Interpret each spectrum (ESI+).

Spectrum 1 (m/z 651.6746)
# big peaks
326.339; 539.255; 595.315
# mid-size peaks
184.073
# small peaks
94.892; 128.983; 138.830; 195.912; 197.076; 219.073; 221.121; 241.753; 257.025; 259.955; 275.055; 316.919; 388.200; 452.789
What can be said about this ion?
Best ion formula, uncertain: C42H87N2O2+. Confidence 0.70. Retention time: 43.4 min.
Assigned peaks: 326.339 C21H44NO+

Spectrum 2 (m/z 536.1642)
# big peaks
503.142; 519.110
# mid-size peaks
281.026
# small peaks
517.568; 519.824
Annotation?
Reads as siloxane background ion. This scan alone may not settle the call. Confidence 0.93. Retention time: 43.5 min.

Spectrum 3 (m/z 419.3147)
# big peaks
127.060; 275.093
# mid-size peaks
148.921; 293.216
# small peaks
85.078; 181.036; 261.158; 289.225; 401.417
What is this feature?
Ion formula C26H43O4+; adduct and structure open. This scan alone may not settle the call. Much of the strong signal is not assigned to this ion. Retention time: 43.5 min.

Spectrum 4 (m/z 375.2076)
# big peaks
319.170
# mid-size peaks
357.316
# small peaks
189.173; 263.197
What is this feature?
Formula candidates: C24H27N2O2+ 0.11. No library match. Retention time: 43.7 min.

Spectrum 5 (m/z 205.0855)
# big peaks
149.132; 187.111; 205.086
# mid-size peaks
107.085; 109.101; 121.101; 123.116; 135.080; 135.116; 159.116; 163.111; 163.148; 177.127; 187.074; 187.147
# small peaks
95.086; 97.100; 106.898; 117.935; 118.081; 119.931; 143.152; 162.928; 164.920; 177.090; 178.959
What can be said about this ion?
Ion formula C12H13O3+; adduct and structure open. Retention time: 43.8 min.

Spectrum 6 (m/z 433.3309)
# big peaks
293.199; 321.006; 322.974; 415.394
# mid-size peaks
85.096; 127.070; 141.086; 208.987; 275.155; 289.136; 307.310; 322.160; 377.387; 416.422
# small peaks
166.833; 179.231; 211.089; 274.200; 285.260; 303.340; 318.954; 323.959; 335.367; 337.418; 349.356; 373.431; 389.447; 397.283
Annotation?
Best ion formula, uncertain: C27H45O4+. Much of the strong signal is not assigned to this ion. Retention time: 43.9 min.

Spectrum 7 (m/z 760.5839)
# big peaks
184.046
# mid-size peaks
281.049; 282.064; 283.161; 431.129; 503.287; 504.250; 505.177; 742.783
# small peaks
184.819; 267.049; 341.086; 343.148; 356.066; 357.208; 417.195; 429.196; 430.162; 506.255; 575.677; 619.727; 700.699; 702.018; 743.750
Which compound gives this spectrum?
Best ion formula, uncertain: C42H83NO8P+. Retention time: 44.0 min.

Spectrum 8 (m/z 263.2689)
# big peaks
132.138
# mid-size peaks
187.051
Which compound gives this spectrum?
Best ion formula, uncertain: C14H35N2O2+. Confidence 0.74. Retention time: 44.1 min.
Assigned peaks: 132.138 C7H18NO+ (C7H17NO lost)

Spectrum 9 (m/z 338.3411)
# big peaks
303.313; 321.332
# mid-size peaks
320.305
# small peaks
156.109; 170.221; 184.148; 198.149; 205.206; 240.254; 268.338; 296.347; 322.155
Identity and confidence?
Ion formula C22H44NO+; adduct and structure open. This scan alone may not settle the call. Retention time: 44.2 min.

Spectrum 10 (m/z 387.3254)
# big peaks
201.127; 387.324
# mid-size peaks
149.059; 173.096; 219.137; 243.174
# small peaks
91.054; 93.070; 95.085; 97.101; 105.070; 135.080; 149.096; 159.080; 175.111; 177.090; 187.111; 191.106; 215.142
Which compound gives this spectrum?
Best ion formula, uncertain: C26H43O2+. Confidence 0.64. Retention time: 44.2 min.
Assigned peaks: 135.080 C9H11O+; 149.059 C9H9O2+; 173.096 C12H13O+; 177.090 C11H13O2+; 187.111 C13H15O+; 201.127 C14H17O+ (C12H26O lost); 219.137 C14H19O2+ (C12H24 lost); 243.174 C17H23O+ (C9H20O lost); 387.324 precursor

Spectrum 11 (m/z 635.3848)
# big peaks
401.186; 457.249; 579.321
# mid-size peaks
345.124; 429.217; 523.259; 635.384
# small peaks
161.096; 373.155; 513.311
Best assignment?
Mass differences fit C4H8 to 579.321. Formula candidates: C39H56O5P+ 0.18. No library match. Retention time: 44.3 min.

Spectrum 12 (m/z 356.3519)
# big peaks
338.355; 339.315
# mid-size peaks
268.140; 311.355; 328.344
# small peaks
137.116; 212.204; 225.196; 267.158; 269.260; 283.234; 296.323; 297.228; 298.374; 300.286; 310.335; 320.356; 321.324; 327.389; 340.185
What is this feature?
Ion formula C22H46NO2+; adduct and structure open. Retention time: 44.5 min.

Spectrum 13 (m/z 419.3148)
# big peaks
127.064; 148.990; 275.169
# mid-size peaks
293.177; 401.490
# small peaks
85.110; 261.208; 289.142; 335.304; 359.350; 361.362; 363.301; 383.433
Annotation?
Best ion formula, uncertain: C26H43O4+. Much of the strong signal is not assigned to this ion. Retention time: 44.6 min.

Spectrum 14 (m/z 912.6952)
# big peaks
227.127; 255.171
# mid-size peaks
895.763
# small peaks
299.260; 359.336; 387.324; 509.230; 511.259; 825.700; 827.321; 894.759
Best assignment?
Ion formula C48H98NO14+; adduct and structure open. This scan alone may not settle the call. Much of the strong signal is not assigned to this ion. Retention time: 44.6 min.

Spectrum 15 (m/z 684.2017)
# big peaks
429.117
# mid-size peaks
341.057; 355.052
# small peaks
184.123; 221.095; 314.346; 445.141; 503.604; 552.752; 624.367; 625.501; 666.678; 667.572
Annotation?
Reads as siloxane background ion. This scan alone may not settle the call. Confidence 0.93. Retention time: 44.7 min.

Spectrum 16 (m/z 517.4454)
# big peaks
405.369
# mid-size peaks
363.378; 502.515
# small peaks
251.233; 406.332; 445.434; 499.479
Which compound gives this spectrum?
Formula candidates: C30H61O6+ 0.33. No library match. Retention time: 44.8 min.

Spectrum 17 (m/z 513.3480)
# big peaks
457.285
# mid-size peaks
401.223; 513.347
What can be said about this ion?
Best ion formula, uncertain: C32H50O3P+. Confidence 0.72. Retention time: 44.8 min.
Chance of each structure for C32H49O3P [M+H]+: CC(C)COp1oc2c(C(C)(C)C)cc(C(C)(C)C)cc2c2cc(C(C)(C)C)cc(C(C)(C)C)c2o1 (12%); CCCCOp1oc2c(C(C)(C)C)cc(C(C)(C)C)cc2c2cc(C(C)(C)C)cc(C(C)(C)C)c2o1 (in silico) (8%); CC(C)COp1oc2c(CC(C)C)cc(CC(C)C)cc2c2cc(CC(C)C)cc(CC(C)C)c2o1 (4%); something else (76%)
Assigned peaks: 401.223 C24H34O3P+ (C8H16 lost); 457.285 C28H42O3P+ (C4H8 lost); 513.347 precursor

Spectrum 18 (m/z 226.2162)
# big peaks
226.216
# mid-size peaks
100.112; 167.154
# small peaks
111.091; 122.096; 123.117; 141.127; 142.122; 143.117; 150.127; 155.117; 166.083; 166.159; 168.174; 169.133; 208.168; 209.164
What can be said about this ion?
Best ion formula, uncertain: C14H28NO+. The call may need more than this one scan. Confidence 0.72. Retention time: 44.8 min.
Assigned peaks: 100.112 C6H14N+ (C8H14O lost); 122.096 C8H12N+ (C6H16O lost); 123.117 C9H15+ (C5H13NO lost); 141.127 C9H17O+ (C5H11N lost); 166.159 C11H20N+ (C3H8O lost); 168.174 C11H22N+ (C3H6O lost); 226.216 precursor

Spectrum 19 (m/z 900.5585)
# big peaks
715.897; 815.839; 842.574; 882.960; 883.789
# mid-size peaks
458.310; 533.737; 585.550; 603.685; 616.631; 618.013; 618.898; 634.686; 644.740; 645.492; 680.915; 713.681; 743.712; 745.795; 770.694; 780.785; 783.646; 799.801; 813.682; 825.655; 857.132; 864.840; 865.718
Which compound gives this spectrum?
Best ion formula, uncertain: C47H83NO13P+. This ion alone may not settle the call. Retention time: 44.9 min.

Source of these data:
Species: Homo sapiens
MS platform: LTQ Orbitrap Velos
This injection: time: 12 h; material: primary lung fibroblasts; treatment: mock infection (control); method: lipidomics LC-MS/MS, HSST3 column, positive mode
Study: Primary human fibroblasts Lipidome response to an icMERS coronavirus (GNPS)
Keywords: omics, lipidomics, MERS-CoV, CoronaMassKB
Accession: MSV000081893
